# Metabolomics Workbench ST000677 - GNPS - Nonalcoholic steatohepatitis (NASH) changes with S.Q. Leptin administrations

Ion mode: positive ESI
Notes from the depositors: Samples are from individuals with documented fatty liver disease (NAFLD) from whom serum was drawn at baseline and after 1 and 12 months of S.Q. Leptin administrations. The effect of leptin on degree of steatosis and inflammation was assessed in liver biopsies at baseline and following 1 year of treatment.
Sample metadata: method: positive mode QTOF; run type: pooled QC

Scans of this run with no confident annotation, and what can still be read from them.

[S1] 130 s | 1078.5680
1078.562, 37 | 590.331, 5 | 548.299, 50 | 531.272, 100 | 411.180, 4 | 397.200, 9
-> Ion formula probably C66H80NO12+. Another ion of the same compound would help confirm this. Much of the strong signal is not assigned to this ion.

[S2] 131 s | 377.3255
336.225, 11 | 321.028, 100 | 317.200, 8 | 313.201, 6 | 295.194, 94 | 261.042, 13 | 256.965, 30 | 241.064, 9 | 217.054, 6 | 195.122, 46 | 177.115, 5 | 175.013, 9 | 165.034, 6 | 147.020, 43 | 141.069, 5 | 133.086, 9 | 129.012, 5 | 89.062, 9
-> Ion formula probably C21H45O5+.

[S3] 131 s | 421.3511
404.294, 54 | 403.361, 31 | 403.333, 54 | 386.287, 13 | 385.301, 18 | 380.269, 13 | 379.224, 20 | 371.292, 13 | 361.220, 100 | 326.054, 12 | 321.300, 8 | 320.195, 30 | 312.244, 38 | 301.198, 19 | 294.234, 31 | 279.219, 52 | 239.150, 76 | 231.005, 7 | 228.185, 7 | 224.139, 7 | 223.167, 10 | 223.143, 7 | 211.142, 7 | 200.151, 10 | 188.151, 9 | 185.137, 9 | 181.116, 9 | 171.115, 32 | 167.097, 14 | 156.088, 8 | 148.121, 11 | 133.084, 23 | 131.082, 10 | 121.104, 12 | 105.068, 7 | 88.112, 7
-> Ion formula probably C23H49O6+. A better scan would help confirm this.

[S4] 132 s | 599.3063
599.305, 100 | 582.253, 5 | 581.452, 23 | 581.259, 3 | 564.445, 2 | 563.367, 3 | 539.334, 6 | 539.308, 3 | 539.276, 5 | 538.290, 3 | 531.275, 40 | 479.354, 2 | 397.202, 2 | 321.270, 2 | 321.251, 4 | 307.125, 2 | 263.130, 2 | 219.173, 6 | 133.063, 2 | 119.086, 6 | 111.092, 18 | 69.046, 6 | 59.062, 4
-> Small ions: 119.086 C9H11+, 111.092 C6H11N2+, 69.046 C3H5N2+.

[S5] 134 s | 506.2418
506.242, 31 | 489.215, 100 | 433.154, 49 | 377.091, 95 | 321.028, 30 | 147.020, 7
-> Ion C23H42NO7P2+, likely [M+NH4]+ of C23H38O7P2; structure open. (p = 0.81).
Peak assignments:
- m/z 506.242 precursor
- m/z 489.215 C23H39O7P2+ (NH3 lost)
- m/z 433.154 C19H31O7P2+ (C4H11N lost)
- m/z 377.091 C15H23O7P2+ (C8H19N lost)
- m/z 321.028 C11H15O7P2+ (C12H27N lost)
- m/z 147.020 C5H8O3P+
Structure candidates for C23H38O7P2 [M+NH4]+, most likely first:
- CC(C)(C)c1cc(C(C)(C)C)c(OP2OCC3(CO2)COP(=O)(O)OC3)c(C(C)(C)C)c1 (in silico), p=0.18
- something else, p=0.82

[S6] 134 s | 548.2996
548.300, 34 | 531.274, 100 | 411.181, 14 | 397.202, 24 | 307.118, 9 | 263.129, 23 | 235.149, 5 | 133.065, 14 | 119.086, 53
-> Ion C33H42NO6+, likely [M+NH4]+ of C33H38O6; structure open. (p = 0.90).
Peak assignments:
- m/z 548.300 precursor
- m/z 531.274 C33H39O6+ (NH3 lost)
- m/z 411.181 C24H27O6+ (C9H15N lost)
- m/z 397.202 C24H29O5+ (C9H13NO lost)
- m/z 307.118 C16H19O6+
- m/z 263.129 C15H19O4+
- m/z 235.149 C18H19+
- m/z 133.065 C9H9O+
- m/z 119.086 C9H11+

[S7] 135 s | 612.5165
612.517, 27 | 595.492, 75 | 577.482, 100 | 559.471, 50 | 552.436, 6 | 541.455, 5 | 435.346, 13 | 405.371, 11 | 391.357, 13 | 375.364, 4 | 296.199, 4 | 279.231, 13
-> Ion C36H70NO6+, likely [M+NH4]+ of C36H66O6; structure open. (p = 0.86).
Peak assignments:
- m/z 612.517 precursor
- m/z 595.492 C36H67O6+ (NH3 lost)
- m/z 577.482 C36H65O5+ (H2O + NH3 lost)
- m/z 559.471 C36H63O4+ (2 H2O + NH3 lost)
- m/z 405.371 C27H49O2+
- m/z 391.357 C26H47O2+
- m/z 375.364 C26H47O+
- m/z 296.199 C20H26NO+
- m/z 279.231 C18H31O2+

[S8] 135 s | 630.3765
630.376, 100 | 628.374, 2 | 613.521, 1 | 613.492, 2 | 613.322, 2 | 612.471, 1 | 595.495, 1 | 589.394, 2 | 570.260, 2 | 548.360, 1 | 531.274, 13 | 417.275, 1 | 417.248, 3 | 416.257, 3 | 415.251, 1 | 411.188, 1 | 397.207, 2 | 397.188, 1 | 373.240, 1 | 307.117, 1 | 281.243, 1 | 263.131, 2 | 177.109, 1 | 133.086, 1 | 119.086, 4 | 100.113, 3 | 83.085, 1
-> Small ions: 119.086 C9H11+, 100.113 C6H14N+, 83.085 C6H11+.

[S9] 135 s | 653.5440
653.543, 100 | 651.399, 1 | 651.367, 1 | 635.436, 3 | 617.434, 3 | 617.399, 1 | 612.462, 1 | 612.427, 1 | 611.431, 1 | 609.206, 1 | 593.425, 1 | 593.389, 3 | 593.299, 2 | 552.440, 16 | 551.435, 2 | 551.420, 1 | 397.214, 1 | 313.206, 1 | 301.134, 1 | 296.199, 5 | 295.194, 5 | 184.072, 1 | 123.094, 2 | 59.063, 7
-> Ion formula probably C38H73N2O6+. Another ion of the same compound would help confirm this. (p = 0.85).
Peak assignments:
- m/z 653.543 precursor
- m/z 552.440 C33H60O6+•
- m/z 296.199 C20H26NO+
- m/z 295.194 C20H25NO+•

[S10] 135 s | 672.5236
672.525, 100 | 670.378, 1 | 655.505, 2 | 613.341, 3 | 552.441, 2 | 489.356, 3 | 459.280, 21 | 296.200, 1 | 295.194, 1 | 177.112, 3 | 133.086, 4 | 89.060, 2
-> Ion C34H74NO11+, likely [M+NH4]+ of C34H70O11; structure open. Likely class: Organooxygen compounds. (p = 0.86).
Peak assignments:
- m/z 672.525 precursor
- m/z 552.441 C33H60O6+•
- m/z 459.280 C20H43O11+
- m/z 296.200 C20H26NO+
- m/z 177.112 C8H17O4+
- m/z 133.086 C6H13O3+
- m/z 89.060 C4H9O2+
Structure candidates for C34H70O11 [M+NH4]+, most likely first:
- CCCCCCCCCCCCCCOCCOCCOCCOCCOCCOCCOCCOCCOCCOCCO, p=0.35
- CCCCCCCCCCCCC(C)OCCOCCOCCOCCOCCOCCOCCOCCOCCOCCO (in silico), p=0.05
- something else, p=0.60

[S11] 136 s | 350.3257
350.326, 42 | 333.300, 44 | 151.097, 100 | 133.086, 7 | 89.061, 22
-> Tentatively 2-[2-(2-tridecoxyethoxy)ethoxy]ethanol, CCCCCCCCCCCCCOCCOCCOCCO or a related isomer (C19H40O4, [M+NH4]+). Likely class: Organooxygen compounds. (p = 0.51).
Peak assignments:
- m/z 350.326 precursor
- m/z 333.300 C19H41O4+ (NH3 lost)
- m/z 151.097 C6H15O4+ (C13H29N lost)
Structure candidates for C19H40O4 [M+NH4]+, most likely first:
- 2-[2-(2-tridecoxyethoxy)ethoxy]ethanol, CCCCCCCCCCCCCOCCOCCOCCO, p=0.51
- something else, p=0.49

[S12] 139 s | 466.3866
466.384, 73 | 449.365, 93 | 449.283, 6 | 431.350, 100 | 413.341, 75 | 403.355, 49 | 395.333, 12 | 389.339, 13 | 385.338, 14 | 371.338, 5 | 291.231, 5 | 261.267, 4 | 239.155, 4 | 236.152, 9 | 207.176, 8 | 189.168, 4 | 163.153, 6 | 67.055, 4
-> Precursor loses H2O + NH3 to 431.350. Formula candidates: C28H52NO4+ (score 0.37, explains 62%).

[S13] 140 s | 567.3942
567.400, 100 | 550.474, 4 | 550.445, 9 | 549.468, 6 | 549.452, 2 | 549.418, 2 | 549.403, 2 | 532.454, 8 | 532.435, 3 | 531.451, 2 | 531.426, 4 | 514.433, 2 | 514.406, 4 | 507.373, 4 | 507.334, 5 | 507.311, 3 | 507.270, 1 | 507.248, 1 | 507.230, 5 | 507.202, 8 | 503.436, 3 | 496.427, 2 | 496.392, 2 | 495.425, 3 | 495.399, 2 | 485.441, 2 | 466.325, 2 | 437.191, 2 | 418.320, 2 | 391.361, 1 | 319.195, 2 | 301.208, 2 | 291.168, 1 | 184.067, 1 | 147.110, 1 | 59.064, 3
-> Precursor loses C2H4O2 to 507.373, C6H8O6 to 391.361.

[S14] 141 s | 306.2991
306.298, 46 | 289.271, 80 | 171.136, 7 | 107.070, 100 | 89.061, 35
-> Precursor loses NH3 to 289.271. Small ions: 107.070 C4H11O3+, 89.061 C4H9O2+. Commonly read as 89.061 (polyethylene glycol unit), though other structures fit.

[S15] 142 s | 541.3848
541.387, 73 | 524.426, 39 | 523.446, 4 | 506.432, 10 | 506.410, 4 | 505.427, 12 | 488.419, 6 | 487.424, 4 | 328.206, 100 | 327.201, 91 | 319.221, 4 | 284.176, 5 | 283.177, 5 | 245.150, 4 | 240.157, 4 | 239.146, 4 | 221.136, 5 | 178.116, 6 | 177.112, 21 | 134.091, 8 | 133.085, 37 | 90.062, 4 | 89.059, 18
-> Ion formula probably C32H54NaO5+. Another ion of the same compound would help confirm this.

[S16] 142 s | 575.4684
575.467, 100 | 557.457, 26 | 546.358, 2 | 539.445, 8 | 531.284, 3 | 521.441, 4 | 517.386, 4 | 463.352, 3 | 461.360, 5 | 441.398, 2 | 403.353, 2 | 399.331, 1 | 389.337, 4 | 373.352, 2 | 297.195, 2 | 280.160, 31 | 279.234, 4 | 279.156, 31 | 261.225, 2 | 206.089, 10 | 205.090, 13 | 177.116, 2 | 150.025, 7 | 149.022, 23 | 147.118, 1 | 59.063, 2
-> Precursor loses H2O to 557.457, 2 H2O to 539.445.
